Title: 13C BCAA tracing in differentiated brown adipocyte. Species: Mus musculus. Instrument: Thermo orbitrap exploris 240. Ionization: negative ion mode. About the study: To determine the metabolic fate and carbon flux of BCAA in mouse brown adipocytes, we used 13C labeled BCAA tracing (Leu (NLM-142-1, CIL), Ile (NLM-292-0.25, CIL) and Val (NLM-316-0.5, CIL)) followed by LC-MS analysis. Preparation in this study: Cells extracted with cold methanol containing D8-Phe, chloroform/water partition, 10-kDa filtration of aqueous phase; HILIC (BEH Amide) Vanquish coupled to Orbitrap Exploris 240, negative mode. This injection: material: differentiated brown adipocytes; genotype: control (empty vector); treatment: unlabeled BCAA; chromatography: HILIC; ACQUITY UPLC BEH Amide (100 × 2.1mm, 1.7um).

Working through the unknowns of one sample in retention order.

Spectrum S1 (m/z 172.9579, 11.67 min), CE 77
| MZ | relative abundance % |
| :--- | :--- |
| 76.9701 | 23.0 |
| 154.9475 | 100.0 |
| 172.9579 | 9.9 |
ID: Likely inorganic or metal-containing ion.

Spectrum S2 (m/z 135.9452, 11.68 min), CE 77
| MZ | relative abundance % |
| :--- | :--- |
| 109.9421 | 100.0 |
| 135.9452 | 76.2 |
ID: Likely inorganic or metal-containing ion.

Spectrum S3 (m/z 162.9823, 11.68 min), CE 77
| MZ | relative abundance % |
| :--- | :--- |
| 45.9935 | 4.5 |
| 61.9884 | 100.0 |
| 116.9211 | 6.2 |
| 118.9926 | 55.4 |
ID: Tentative composition C3F5O2-. This spectrum alone may not be enough to confirm it. Much of the strong signal is not assigned to this ion. The spectrum may be mixed.

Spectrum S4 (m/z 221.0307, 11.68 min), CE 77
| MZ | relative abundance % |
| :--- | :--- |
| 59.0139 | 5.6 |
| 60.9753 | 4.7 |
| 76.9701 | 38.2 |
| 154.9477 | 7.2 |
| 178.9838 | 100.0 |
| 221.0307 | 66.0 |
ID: Likely inorganic or metal-containing ion.

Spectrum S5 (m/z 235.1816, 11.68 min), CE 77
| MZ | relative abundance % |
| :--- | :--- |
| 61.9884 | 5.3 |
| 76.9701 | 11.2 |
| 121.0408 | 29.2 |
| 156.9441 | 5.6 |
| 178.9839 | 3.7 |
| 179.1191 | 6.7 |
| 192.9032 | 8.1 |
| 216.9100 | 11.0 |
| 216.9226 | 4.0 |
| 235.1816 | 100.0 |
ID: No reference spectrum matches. No formula scored well. Precursor loses C4H8 to 179.1191.

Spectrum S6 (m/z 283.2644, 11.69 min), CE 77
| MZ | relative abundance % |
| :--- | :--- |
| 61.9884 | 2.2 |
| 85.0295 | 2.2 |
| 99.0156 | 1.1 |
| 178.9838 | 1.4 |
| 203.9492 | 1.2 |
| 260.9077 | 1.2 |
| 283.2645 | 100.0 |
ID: Ion formula C18H35O2-; adduct and structure open.

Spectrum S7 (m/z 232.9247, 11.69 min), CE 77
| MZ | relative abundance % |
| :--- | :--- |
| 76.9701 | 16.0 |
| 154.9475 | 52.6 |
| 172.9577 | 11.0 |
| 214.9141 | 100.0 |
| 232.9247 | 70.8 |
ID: Likely inorganic or metal-containing ion.

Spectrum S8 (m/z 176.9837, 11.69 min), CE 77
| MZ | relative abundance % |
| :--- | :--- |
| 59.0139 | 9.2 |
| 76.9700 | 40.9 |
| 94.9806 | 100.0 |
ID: Likely inorganic or metal-containing ion.
